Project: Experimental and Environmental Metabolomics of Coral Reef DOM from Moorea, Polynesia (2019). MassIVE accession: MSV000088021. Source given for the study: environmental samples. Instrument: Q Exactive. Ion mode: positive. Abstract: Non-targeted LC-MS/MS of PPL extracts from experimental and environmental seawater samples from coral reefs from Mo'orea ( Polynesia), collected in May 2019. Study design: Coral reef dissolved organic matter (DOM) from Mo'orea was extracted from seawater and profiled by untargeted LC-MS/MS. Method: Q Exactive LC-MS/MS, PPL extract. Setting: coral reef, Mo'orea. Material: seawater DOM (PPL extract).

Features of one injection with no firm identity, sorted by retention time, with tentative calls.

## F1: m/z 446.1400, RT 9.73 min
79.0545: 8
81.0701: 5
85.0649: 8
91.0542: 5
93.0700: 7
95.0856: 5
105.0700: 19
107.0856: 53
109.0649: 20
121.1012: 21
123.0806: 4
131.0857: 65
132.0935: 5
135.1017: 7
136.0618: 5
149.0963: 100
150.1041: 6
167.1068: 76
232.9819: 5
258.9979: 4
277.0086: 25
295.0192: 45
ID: Small ions: 167.1068 C10H15O2+, 149.0963 C10H13O+, 135.1017 C6H15O3+, 131.0857 C10H11+, 121.1012 C9H13+, 109.0649 C7H9O+, 107.0856 C8H11+, 105.0700 C8H9+, 93.0700 C7H9+, 91.0542 C7H7+, 85.0649 C5H9O+, 81.0701 C6H9+, 79.0545 C6H7+. No formula scored well. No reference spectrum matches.

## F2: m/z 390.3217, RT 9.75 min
81.0700: 43 "C6H9+"
83.0493: 36 "C5H7O+"
85.0651: 43 "C5H9O+"
93.0700: 37 "C7H9+"
95.0493: 26 "C6H7O+"
95.0856: 48 "C7H11+"
97.0648: 27 "C6H9O+"
105.0700: 30 "C8H9+"
107.0856: 49 "C8H11+"
109.0649: 28 "C7H9O+"
109.1013: 32 "C8H13+"
111.0804: 26 "C7H11O+"
113.0597: 33 "C6H9O2+"
121.1017: 28 "C9H13+"
123.0805: 28 "C8H11O+"
133.1010: 27 "C10H13+"
149.0964: 28 "C10H13O+"
153.0912: 56 "C9H13O2+"
187.1119: 35 "C13H15O+"
358.3108: 47
372.2699: 60
372.3266: 100
ID: Likely formula C21H40O5 ([M+NH4]+, ion C21H44NO5+). This scan alone may not settle the call. Confidence 0.70.

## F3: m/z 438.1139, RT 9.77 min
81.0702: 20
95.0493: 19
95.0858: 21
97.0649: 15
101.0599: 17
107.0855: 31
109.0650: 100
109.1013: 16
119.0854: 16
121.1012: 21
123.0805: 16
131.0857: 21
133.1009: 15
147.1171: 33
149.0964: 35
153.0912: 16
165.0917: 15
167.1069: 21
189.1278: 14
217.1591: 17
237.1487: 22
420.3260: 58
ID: Small ions: 167.1069 C10H15O2+, 153.0912 C9H13O2+, 149.0964 C10H13O+, 147.1171 C11H15+, 133.1009 C10H13+, 131.0857 C10H11+, 123.0805 C8H11O+, 121.1012 C9H13+, 119.0854 C9H11+, 109.1013 C8H13+, 109.0650 C7H9O+, 107.0855 C8H11+, 101.0599 C5H9O2+, 97.0649 C6H9O+, 95.0858 C7H11+, 95.0493 C6H7O+, 81.0702 C6H9+. No formula scored well. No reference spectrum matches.

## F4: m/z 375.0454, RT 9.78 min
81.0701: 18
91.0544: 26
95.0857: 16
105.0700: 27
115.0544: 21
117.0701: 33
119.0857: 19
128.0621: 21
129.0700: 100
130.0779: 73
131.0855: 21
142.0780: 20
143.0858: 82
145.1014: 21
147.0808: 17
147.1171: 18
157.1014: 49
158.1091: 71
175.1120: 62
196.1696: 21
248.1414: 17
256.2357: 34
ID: Small ions: 157.1014 C12H13+, 147.1171 C11H15+, 145.1014 C11H13+, 143.0858 C11H11+, 131.0855 C10H11+, 129.0700 C10H9+, 119.0857 C9H11+, 117.0701 C9H9+, 115.0544 C9H7+, 105.0700 C8H9+, 95.0857 C7H11+, 91.0544 C7H7+, 81.0701 C6H9+. Possible markers: 91.0544 (benzyl or tropylium). Candidate ion formulas, none certain: C18H16O5PS+ 0.18; C12H17NaO10P+ 0.16. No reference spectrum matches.

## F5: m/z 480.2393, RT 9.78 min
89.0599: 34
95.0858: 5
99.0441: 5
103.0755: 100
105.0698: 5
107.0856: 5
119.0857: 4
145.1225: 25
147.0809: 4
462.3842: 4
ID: Small ions: 145.1225 C8H17O2+, 103.0755 C5H11O2+, 99.0441 C5H7O2+, 89.0599 C4H9O2+. Possible markers: 89.0599 (polyethylene glycol unit). Candidate ion formulas, none certain: C28H34NO6+ 0.19. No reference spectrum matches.

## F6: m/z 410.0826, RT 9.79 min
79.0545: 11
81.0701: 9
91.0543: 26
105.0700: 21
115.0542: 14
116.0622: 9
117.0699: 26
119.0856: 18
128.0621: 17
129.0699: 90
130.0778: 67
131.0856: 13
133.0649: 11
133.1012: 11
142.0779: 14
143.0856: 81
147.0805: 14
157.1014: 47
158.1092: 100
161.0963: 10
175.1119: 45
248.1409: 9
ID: Small ions: 157.1014 C12H13+, 143.0856 C11H11+, 133.1012 C10H13+, 131.0856 C10H11+, 129.0699 C10H9+, 119.0856 C9H11+, 117.0699 C9H9+, 115.0542 C9H7+, 105.0700 C8H9+, 91.0543 C7H7+, 81.0701 C6H9+, 79.0545 C6H7+. Possible markers: 91.0543 (benzyl or tropylium). Candidate ion formulas, none certain: C22H18Cl2N3O+ 0.19; C19H21ClNO5S+ 0.13; C12H22NNaO11P+ 0.11. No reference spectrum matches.

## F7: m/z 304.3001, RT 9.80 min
91.0542: 62 "C7H7+"
212.2372: 32 "C14H30N+ (C7H8 lost)"
304.2999: 100 "precursor"
ID: Benzododecinium, CCCCCCCCCCCC[N+](C)(C)Cc1ccccc1 or a close isomer (C21H38N, [M]+). Likely class: Benzene and substituted derivatives. Confidence 0.97.
Chance of each structure for C21H38N [M]+: Benzododecinium, CCCCCCCCCCCC[N+](C)(C)Cc1ccccc1 (97%) | not listed (3%)

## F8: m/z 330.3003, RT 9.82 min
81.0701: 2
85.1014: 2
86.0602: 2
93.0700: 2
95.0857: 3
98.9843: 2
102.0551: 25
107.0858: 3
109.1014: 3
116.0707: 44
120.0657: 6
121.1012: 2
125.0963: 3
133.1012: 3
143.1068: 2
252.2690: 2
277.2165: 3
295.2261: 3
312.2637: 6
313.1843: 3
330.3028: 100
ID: Candidate ion formulas, none certain: C19H40NO3+ 0.71. Under C19H40NO3+: fragments: 252.2690 C17H34N+, 143.1068 C8H15O2+, 133.1012 C10H13+, 125.0963 C8H13O+, 121.1012 C9H13+, 120.0657 C4H10NO3+, 116.0707 C5H10NO2+, 109.1014 C8H13+, 107.0858 C8H11+, 102.0551 C4H8NO2+, 95.0857 C7H11+, 93.0700 C7H9+, 86.0602 C4H8NO+, 85.1014 C6H13+, 81.0701 C6H9+. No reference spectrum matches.

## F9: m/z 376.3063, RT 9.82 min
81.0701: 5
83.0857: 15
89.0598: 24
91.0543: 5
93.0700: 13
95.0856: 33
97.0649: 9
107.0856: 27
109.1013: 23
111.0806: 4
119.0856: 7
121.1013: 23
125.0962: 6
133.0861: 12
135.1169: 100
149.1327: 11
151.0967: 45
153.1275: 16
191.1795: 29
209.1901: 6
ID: Candidate ion formulas, none certain: C20H42NO5+ 0.77. Under C20H42NO5+: assigned ions: 191.1795 C14H23+, 153.1275 C10H17O+, 151.0967 C6H15O4+, 149.1327 C11H17+, 135.1169 C10H15+, 125.0962 C8H13O+, 121.1013 C9H13+, 119.0856 C9H11+, 111.0806 C7H11O+, 109.1013 C8H13+, 107.0856 C8H11+, 97.0649 C6H9O+, 95.0856 C7H11+, 93.0700 C7H9+, 91.0543 C7H7+, 83.0857 C6H11+, 81.0701 C6H9+. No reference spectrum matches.

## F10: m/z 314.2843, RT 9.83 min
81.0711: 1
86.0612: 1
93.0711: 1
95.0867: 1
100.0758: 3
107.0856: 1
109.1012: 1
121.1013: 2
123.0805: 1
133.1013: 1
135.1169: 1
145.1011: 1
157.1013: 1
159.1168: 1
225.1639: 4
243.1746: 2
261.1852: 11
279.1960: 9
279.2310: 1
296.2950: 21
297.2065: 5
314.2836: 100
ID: Small ions: 159.1168 C12H15+, 121.1013 C9H13+, 107.0856 C8H11+, 100.0758 C5H10NO+. No formula scored well. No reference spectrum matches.

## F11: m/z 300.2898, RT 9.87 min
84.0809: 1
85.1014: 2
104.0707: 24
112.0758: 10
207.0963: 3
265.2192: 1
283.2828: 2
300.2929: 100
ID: Candidate ion formulas, none certain: C18H38NO2+ 0.75. If right, neutral C18H37NO2, [M+H]+. Under C18H38NO2+: fragment formulas: 112.0758 C6H10NO+, 104.0707 C4H10NO2+, 85.1014 C6H13+, 84.0809 C5H10N+. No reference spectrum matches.

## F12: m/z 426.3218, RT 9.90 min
81.0701: 14 "C6H9+"
83.0493: 16 "C5H7O+"
93.0699: 13 "C7H9+"
95.0855: 15 "C7H11+"
107.0855: 13 "C8H11+"
109.0648: 10 "C7H9O+"
109.1013: 10 "C8H13+"
111.0441: 14 "C6H7O2+"
126.0677: 9
133.1013: 9 "C10H13+"
167.1068: 9 "C10H15O2+"
168.1384: 24 "C10H18NO+"
182.1541: 100 "C11H20NO+"
186.1494: 9 "C10H20NO2+"
196.1699: 16 "C12H22NO+"
200.1647: 47 "C11H22NO2+"
210.1854: 50 "C13H24NO+"
226.1803: 17 "C13H24NO2+"
228.1963: 16 "C13H26NO2+ (C11H18O3 lost)"
252.9723: 58
390.3020: 14
408.3176: 39
ID: Likely formula C24H43NO5 ([M+H]+, ion C24H44NO5+). Confidence 0.81.

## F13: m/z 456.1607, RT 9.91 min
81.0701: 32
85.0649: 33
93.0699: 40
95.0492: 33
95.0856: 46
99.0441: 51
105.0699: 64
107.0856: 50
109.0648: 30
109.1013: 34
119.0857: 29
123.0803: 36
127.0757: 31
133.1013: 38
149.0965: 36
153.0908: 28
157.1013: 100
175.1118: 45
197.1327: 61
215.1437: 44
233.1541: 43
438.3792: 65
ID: Small ions: 157.1013 C12H13+, 149.0965 C10H13O+, 133.1013 C10H13+, 127.0757 C7H11O2+, 123.0803 C8H11O+, 119.0857 C9H11+, 109.1013 C8H13+, 109.0648 C7H9O+, 107.0856 C8H11+, 105.0699 C8H9+, 99.0441 C5H7O2+, 95.0856 C7H11+, 95.0492 C6H7O+, 93.0699 C7H9+, 85.0649 C5H9O+, 81.0701 C6H9+. No formula scored well. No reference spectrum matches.

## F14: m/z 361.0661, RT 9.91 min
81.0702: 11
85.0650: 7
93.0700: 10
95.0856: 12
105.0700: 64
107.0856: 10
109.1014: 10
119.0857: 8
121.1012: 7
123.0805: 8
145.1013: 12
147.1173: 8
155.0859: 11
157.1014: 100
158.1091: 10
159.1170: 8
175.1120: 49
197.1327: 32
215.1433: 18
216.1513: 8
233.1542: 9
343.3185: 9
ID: Small ions: 159.1170 C12H15+, 157.1014 C12H13+, 155.0859 C12H11+, 147.1173 C11H15+, 145.1013 C11H13+, 123.0805 C8H11O+, 121.1012 C9H13+, 119.0857 C9H11+, 109.1014 C8H13+, 107.0856 C8H11+, 105.0700 C8H9+, 95.0856 C7H11+, 93.0700 C7H9+, 85.0650 C5H9O+, 81.0702 C6H9+. Candidate ion formulas, none certain: C16H18BrN4O+ 0.35; C19H18ClO3S+ 0.08. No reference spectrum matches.

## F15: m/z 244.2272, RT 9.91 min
81.0701: 13 "C6H9+ (C8H21NO2 lost)"
83.0858: 14 "C6H11+ (C8H19NO2 lost)"
85.1013: 20 "C6H13+ (C8H17NO2 lost)"
95.0857: 37 "C7H11+ (C7H19NO2 lost)"
97.1013: 6 "C7H13+ (C7H17NO2 lost)"
109.1014: 26 "C8H13+ (C6H17NO2 lost)"
123.1169: 7 "C9H15+ (C5H15NO2 lost)"
183.1746: 13 "C12H23O+ (C2H7NO lost)"
226.1820: 12
226.2166: 29 "C14H28NO+ (H2O lost)"
227.2009: 100 "C14H27O2+ (NH3 lost)"
244.2273: 97 "precursor"
ID: [M+H]+ of C14H29NO2; probably N-lauroylethanolamine, CCCCCCCCCCCC(=O)NCCO or a near isomer. Likely class: Organonitrogen compounds. Confidence 0.71.
